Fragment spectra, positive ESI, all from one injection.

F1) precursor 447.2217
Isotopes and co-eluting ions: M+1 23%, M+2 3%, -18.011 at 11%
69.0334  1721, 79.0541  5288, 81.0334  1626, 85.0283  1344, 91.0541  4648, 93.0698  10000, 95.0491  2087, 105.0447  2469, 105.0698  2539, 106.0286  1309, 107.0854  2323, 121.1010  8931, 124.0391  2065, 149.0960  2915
C21H35O10+; most likely C21H34O10 as [M+H]+. No structure assigned. Class: Saccharolipids. Elutes at 345 s. CE 60.
Peaks:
69.0334 = C4H5O+
79.0541 = C6H7+
81.0334 = C5H5O+
85.0283 = C4H5O2+
91.0541 = C7H7+
93.0698 = C7H9+
95.0491 = C6H7O+
105.0698 = C8H9+
107.0854 = C8H11+
121.1010 = C9H13+
149.0960 = C10H13O+

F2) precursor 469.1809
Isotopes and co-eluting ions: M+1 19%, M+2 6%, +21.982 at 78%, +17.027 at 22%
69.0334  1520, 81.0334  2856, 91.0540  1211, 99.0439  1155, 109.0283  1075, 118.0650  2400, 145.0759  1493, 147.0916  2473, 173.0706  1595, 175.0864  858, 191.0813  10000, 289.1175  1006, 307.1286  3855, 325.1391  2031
Tentative composition C21H29N2O10+. This scan alone may not settle the call. Elutes at 345 s. CE 60.
Peaks:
69.0334 = C4H5O+
81.0334 = C5H5O+
91.0540 = C7H7+
99.0439 = C5H7O2+
109.0283 = C6H5O2+
118.0650 = C8H8N+
145.0759 = C9H9N2+
147.0916 = C9H11N2+
173.0706 = C10H9N2O+
175.0864 = C10H11N2O+
191.0813 = C10H11N2O2+
289.1175 = C15H17N2O4+
307.1286 = C15H19N2O5+
325.1391 = C15H21N2O6+

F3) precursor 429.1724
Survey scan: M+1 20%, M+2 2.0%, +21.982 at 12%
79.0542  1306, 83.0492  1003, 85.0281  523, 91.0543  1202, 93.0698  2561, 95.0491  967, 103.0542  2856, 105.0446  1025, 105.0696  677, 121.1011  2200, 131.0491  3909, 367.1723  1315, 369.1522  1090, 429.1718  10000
Losses from the precursor: C2H4O2 to 369.1522. Tentative formulas, best first: C16H25N6O8+ (100% of fragment height). If right, neutral C16H24N6O8, [M+H]+. Assuming C16H25N6O8+: fragments: 369.1522 C14H21N6O6+, 367.1723 C15H23N6O5+, 131.0491 C9H7O+, 121.1011 C9H13+, 105.0696 C8H9+, 105.0446 C6H5N2+, 103.0542 C8H7+, 95.0491 C6H7O+, 93.0698 C7H9+, 91.0543 C7H7+, 85.0281 C4H5O2+, 83.0492 C5H7O+, 79.0542 C6H7+. Elutes at 345 s. CE 60.

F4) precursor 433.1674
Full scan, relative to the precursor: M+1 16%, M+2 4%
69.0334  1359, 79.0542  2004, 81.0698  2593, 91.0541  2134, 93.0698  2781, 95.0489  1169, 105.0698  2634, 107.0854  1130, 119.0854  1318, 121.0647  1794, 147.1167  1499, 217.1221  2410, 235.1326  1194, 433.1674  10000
Tentative composition C17H30NaO11+. Elutes at 345 s. CE 60.
Peaks:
69.0334 = C4H5O+
79.0542 = C6H7+
81.0698 = C6H9+
91.0541 = C7H7+
93.0698 = C7H9+
95.0489 = C6H7O+
105.0698 = C8H9+
107.0854 = C8H11+
119.0854 = C9H11+
121.0647 = C8H9O+
147.1167 = C11H15+
217.1221 = C14H17O2+
235.1326 = C14H19O3+
433.1674 = C17H30NaO11+ precursor

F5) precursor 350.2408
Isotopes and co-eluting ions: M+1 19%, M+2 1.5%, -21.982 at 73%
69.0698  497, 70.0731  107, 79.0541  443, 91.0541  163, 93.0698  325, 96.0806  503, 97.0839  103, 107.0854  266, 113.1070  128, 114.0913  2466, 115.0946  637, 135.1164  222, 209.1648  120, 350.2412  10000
C17H33N3NaO3+; most likely C17H33N3O3 as [M+Na]+. No structure assigned. Class: Fatty Acyls. This ion alone may not settle the call. Elutes at 347 s. CE 60.
Peaks:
69.0698 = C5H9+
79.0541 = C6H7+
91.0541 = C7H7+
93.0698 = C7H9+
96.0806 = C6H10N+
107.0854 = C8H11+
113.1070 = C6H13N2+
114.0913 = C6H12NO+
135.1164 = C10H15+
209.1648 = C12H21N2O+
350.2412 = C17H33N3NaO3+ precursor

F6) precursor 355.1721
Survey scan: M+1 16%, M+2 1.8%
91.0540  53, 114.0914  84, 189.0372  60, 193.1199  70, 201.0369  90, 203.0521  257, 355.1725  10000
C16H28NaO7+; most likely C16H28O7 as [M+Na]+. No structure assigned. Elutes at 348 s. CE 60.
Peaks:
91.0540 = C7H7+
189.0372 = C5H10NaO6+
193.1199 = C10H18NaO2+
201.0369 = C6H10NaO6+
203.0521 = C6H12NaO6+
355.1725 = C16H28NaO7+ precursor
Possible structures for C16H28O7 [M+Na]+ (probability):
2,6-Fenchanediol 2-O-b-glucoside, CC1(C)C2CC(O)C(C)(C2)C1OC1OC(CO)C(O)C(O)C1O (0.10)
CC1(C)C2CC(OC3OC(CO)C(O)C(O)C3O)C1(C)CC2O (0.06)
CC1(C)C2CC(O)C1(C)CC2OC1OC(CO)C(O)C(O)C1O (0.05)
CC1(C)C2CC(O)C1(C)C(OC1OC(CO)C(O)C(O)C1O)C2 (0.03)
not listed (0.76)

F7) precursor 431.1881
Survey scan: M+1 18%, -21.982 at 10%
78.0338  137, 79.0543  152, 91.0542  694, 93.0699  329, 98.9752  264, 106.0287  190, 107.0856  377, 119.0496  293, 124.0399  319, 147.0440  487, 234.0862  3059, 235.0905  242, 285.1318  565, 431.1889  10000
Low-mass fragments fit 107.0856 C8H11+, 93.0699 C7H9+, 91.0542 C7H7+. Commonly read as 91.0542 (benzyl or tropylium), though other structures fit. Elutes at 349 s. CE 60.

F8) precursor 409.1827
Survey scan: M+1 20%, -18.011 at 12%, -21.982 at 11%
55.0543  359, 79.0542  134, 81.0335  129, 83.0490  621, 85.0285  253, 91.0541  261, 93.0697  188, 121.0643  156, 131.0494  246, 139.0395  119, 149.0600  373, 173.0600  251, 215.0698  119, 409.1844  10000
C19H30NaO8+; most likely C19H30O8 as [M+Na]+. No structure assigned. This scan alone may not settle the call. Elutes at 352 s. CE 60.
Peaks:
55.0543 = C4H7+
79.0542 = C6H7+
81.0335 = C5H5O+
83.0490 = C5H7O+
85.0285 = C4H5O2+
91.0541 = C7H7+
93.0697 = C7H9+
121.0643 = C8H9O+
131.0494 = C9H7O+
139.0395 = C7H7O3+
149.0600 = C9H9O2+
173.0600 = C11H9O2+
215.0698 = C13H11O3+
409.1844 = C19H30NaO8+ precursor

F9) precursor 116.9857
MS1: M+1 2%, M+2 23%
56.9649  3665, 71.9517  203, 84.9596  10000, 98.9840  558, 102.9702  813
Likely inorganic or metal-containing ion. Elutes at 353 s. CE 60.

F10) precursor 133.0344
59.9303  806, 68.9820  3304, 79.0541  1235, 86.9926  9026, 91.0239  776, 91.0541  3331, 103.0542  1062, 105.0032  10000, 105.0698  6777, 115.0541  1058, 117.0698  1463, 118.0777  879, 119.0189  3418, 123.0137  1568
Reads as magnesium adduct ion (MgC3H9O4+). The spectrum may be mixed. Elutes at 354 s. CE 60.

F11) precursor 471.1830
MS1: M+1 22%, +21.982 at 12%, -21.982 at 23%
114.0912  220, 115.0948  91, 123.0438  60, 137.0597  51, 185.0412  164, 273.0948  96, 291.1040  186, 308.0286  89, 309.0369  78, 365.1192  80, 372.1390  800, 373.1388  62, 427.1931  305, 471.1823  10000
Losses from the precursor: CO2 to 427.1931. Low-mass fragments fit 137.0597 C8H9O2+, 123.0438 C7H7O2+, 114.0912 C6H12NO+. Elutes at 354 s. CE 60.

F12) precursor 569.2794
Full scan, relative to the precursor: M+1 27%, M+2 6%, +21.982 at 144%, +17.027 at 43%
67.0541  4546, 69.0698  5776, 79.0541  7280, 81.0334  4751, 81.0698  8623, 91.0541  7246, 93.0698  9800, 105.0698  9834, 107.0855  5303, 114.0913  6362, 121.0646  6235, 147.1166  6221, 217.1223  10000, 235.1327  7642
C25H45O14+; most likely C25H44O14 as [M+H]+. No structure assigned. This ion alone may not settle the call. Elutes at 356 s. CE 60.
Peaks:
67.0541 = C5H7+
69.0698 = C5H9+
79.0541 = C6H7+
81.0334 = C5H5O+
81.0698 = C6H9+
91.0541 = C7H7+
93.0698 = C7H9+
105.0698 = C8H9+
107.0855 = C8H11+
121.0646 = C8H9O+
147.1166 = C11H15+
217.1223 = C14H17O2+
235.1327 = C14H19O3+

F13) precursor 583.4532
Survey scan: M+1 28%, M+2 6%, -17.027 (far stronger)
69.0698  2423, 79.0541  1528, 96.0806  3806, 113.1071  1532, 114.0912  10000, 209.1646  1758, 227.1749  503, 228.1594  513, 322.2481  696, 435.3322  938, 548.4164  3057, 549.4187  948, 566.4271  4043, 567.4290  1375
[M+NH4]+ of C30H55N5O5; best candidate, uncertain: O=C1CCCCCNC(=O)CCCCCNC(=O)CCCCCNC(=O)CCCCCNC(=O)CCCCCN1. Elutes at 356 s. CE 60.
Peaks:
69.0698 = C5H9+
79.0541 = C6H7+
96.0806 = C6H10N+
113.1071 = C6H13N2+
114.0912 = C6H12NO+
209.1646 = C12H21N2O+
227.1749 = C12H23N2O2+
228.1594 = C12H22NO3+
322.2481 = C18H32N3O2+
435.3322 = C24H43N4O3+
548.4164 = C30H54N5O4+
566.4271 = C30H56N5O5+
Possible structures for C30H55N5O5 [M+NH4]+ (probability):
O=C1CCCCCNC(=O)CCCCCNC(=O)CCCCCNC(=O)CCCCCNC(=O)CCCCCN1 (0.66)
not listed (0.34)

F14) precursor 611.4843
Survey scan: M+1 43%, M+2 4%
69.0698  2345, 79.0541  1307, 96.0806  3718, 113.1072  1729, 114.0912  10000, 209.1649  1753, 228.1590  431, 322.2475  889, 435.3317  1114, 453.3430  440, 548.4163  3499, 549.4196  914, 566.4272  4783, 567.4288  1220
Losses from the precursor: C2H7N to 566.4272. Low-mass fragments fit 114.0912 C6H12NO+, 113.1072 C6H13N2+, 96.0806 C6H10N+, 79.0541 C6H7+, 69.0698 C5H9+. Tentative formulas, best first: C32H63N6O5+ (88% of fragment height). Elutes at 356 s. CE 60.

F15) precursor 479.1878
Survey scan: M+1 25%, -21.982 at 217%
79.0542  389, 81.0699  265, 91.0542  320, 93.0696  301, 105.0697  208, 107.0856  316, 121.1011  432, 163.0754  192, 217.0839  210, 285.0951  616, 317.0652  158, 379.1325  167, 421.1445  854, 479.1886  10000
Low-mass fragments fit 121.1011 C9H13+, 107.0856 C8H11+, 105.0697 C8H9+, 93.0696 C7H9+, 91.0542 C7H7+, 81.0699 C6H9+, 79.0542 C6H7+. Commonly read as 91.0542 (benzyl or tropylium), though other structures fit. Elutes at 356 s. CE 60.

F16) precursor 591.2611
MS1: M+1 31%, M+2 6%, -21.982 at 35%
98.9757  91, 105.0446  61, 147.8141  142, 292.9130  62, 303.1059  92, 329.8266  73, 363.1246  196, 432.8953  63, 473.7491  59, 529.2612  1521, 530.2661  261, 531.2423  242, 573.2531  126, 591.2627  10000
C25H44NaO14+; most likely C25H44O14 as [M+Na]+. No structure assigned. Elutes at 357 s. CE 60.
Peaks:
529.2612 = C24H42NaO11+
531.2423 = C25H39O12+
591.2627 = C25H44NaO14+ precursor

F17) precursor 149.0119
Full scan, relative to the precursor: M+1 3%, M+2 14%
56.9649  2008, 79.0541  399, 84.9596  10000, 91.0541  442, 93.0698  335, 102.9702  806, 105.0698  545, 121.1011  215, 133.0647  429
Reads as calcium adduct ion (CaC3H9O4+). Elutes at 358 s. CE 60.

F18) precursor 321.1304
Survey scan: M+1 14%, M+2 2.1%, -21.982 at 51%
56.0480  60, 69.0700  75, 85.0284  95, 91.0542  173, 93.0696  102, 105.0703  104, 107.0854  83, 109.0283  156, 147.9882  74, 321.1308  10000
C15H22NaO6+; most likely C15H22O6 as [M+Na]+. No structure assigned. This ion alone may not settle the call. Elutes at 359 s. CE 60.
Peaks:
69.0700 = C5H9+
85.0284 = C4H5O2+
91.0542 = C7H7+
93.0696 = C7H9+
105.0703 = C8H9+
107.0854 = C8H11+
109.0283 = C6H5O2+
321.1308 = C15H22NaO6+ precursor

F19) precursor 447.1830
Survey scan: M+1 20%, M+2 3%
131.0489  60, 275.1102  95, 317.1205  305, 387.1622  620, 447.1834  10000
C18H32NaO11+; most likely C18H32O11 as [M+Na]+. No structure assigned. Elutes at 359 s. CE 60.
Peaks:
131.0489 = C9H7O+
275.1102 = C10H20NaO7+
317.1205 = C12H22NaO8+
387.1622 = C16H28NaO9+
447.1834 = C18H32NaO11+ precursor

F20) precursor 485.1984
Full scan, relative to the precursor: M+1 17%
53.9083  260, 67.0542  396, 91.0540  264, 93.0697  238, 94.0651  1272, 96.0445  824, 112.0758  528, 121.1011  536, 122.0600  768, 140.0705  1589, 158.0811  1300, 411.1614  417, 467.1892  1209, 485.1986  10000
Losses from the precursor: H2O to 467.1892. Low-mass fragments fit 158.0811 C7H12NO3+, 140.0705 C7H10NO2+, 122.0600 C7H8NO+, 121.1011 C9H13+, 112.0758 C6H10NO+, 96.0445 C5H6NO+, 94.0651 C6H8N+, 93.0697 C7H9+, 91.0540 C7H7+, 67.0542 C5H7+. Commonly read as 91.0540 (benzyl or tropylium), though other structures fit. Tentative formulas, best first: C29H30N2O3P+ (90% of fragment height); C18H33N2O13+ (85% of fragment height). Elutes at 359 s. CE 60.

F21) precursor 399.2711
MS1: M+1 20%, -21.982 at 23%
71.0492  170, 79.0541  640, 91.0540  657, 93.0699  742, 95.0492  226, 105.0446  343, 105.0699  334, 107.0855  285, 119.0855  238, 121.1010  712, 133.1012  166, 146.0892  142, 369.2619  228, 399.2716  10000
Losses from the precursor: CH2O to 369.2619. Low-mass fragments fit 133.1012 C10H13+, 121.1010 C9H13+, 119.0855 C9H11+, 107.0855 C8H11+, 105.0699 C8H9+, 105.0446 C6H5N2+, 95.0492 C6H7O+, 93.0699 C7H9+, 91.0540 C7H7+, 79.0541 C6H7+, 71.0492 C4H7O+. Commonly read as 91.0540 (benzyl or tropylium), though other structures fit. Tentative formulas, best first: C18H35N6O4+ (85% of fragment height); C20H40NaO6+ (84% of fragment height). Elutes at 360 s. CE 60.

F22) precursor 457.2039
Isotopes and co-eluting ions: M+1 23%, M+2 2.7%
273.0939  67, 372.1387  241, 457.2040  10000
Tentative composition C20H34NaO10+. This ion alone may not settle the call. Elutes at 361 s. CE 60.
Peaks:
273.0939 = C10H18NaO7+
457.2040 = C20H34NaO10+ precursor

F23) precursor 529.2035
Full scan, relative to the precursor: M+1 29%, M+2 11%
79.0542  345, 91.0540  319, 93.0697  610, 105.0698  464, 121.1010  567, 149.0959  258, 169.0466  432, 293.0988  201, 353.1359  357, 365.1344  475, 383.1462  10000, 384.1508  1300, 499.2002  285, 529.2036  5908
[M+Na]+ of C26H34O10; probably Icariside E4, COc1cc(C2Oc3c(OC)cc(CCCO)cc3C2CO)ccc1OC1OC(C)C(O)C(O)C1O or a near isomer. Elutes at 361 s. CE 60.
Peaks:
93.0697 = C7H9+
105.0698 = C8H9+
121.1010 = C9H13+
169.0466 = C6H10NaO4+
383.1462 = C20H24NaO6+
529.2036 = C26H34NaO10+ precursor
Possible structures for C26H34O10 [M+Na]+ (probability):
Icariside E4, COc1cc(C2Oc3c(OC)cc(CCCO)cc3C2CO)ccc1OC1OC(C)C(O)C(O)C1O (0.70)
not listed (0.30)

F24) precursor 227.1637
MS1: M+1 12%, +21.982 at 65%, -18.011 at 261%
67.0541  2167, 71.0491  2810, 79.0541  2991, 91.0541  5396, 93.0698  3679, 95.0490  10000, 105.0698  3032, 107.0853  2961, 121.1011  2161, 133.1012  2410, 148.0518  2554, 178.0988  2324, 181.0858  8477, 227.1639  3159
C13H23O3+; most likely C13H22O3 as [M+H]+. No structure assigned. This scan alone may not settle the call. Elutes at 363 s. CE 60.
Peaks:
67.0541 = C5H7+
71.0491 = C4H7O+
79.0541 = C6H7+
91.0541 = C7H7+
93.0698 = C7H9+
95.0490 = C6H7O+
105.0698 = C8H9+
107.0853 = C8H11+
121.1011 = C9H13+
133.1012 = C10H13+
227.1639 = C13H23O3+ precursor

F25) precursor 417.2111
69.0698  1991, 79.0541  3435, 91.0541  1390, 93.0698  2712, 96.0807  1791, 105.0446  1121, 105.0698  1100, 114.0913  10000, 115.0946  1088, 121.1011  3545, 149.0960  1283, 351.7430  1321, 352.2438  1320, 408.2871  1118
Tentative composition C20H33O9+. This ion alone may not settle the call. Much of the strong signal is not assigned to this ion. The spectrum may be mixed. Elutes at 363 s. CE 60.

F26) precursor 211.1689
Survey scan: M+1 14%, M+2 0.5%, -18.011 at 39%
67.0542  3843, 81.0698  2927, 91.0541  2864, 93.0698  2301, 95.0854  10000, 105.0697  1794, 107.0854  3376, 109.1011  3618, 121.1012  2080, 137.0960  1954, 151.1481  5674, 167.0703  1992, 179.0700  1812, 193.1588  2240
Probably FA 13:1;O, C13H24O3, as [M+H-H2O]+. Elutes at 366 s. CE 60.
Peaks:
67.0542 = C5H7+
81.0698 = C6H9+
91.0541 = C7H7+
93.0698 = C7H9+
95.0854 = C7H11+
105.0697 = C8H9+
107.0854 = C8H11+
109.1011 = C8H13+
121.1012 = C9H13+
137.0960 = C9H13O+
151.1481 = C11H19+
193.1588 = C13H21O+

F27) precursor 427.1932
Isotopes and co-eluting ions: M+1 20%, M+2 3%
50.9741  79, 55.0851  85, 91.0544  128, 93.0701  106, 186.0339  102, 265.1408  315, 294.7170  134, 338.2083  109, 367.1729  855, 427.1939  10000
Tentative composition C19H32NaO9+. Elutes at 367 s. CE 60.
Peaks:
91.0544 = C7H7+
93.0701 = C7H9+
265.1408 = C13H22NaO4+
367.1729 = C17H28NaO7+
427.1939 = C19H32NaO9+ precursor

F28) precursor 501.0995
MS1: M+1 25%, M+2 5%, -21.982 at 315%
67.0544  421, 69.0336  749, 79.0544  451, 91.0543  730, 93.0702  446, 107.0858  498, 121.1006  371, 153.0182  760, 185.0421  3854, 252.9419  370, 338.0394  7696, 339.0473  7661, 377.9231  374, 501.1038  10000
Tentatively Isorhamnetin-3-O-glucoside, COc1cc(-c2oc3cc(O)cc(O)c3c(=O)c2OC2OC(CO)C(O)C(O)C2O)ccc1O or a related isomer (C22H22O12, [M+Na]+). Class: Flavonoids. Elutes at 367 s. CE 60.
Peaks:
67.0544 = C5H7+
69.0336 = C4H5O+
79.0544 = C6H7+
91.0543 = C7H7+
93.0702 = C7H9+
107.0858 = C8H11+
121.1006 = C9H13+
153.0182 = C7H5O4+
185.0421 = C6H10NaO5+
338.0394 = C16H11NaO7+•
339.0473 = C16H12NaO7+
501.1038 = C22H22NaO12+ precursor
Possible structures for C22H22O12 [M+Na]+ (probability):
Isorhamnetin-3-O-glucoside, COc1cc(-c2oc3cc(O)cc(O)c3c(=O)c2OC2OC(CO)C(O)C(O)C2O)ccc1O (0.63)
Rhamnetin 3-galactoside, COc1cc(O)c2c(=O)c(OC3OC(CO)C(O)C(O)C3O)c(-c3ccc(O)c(O)c3)oc2c1 (0.20)
not listed (0.17)

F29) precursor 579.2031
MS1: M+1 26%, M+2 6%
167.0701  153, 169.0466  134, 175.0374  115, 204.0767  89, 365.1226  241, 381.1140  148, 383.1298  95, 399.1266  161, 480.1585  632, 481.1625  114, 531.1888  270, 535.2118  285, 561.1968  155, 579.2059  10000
Low-mass fragments fit 167.0701 C9H11O3+. Elutes at 367 s. CE 60.

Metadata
Organism: Quercus ilex
Instrument: Thermo Q Exactive Orbitrap
Study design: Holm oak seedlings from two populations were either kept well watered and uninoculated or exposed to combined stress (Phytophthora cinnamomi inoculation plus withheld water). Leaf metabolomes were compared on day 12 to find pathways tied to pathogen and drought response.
Sample metadata: material: leaf; method: positive mode; treatment: control (watered, not inoculated); time: day 12; chromatography: Reversed phase; ACQUITY UPLC BEH C18 (100 x 2.1mm,1.7um)
Data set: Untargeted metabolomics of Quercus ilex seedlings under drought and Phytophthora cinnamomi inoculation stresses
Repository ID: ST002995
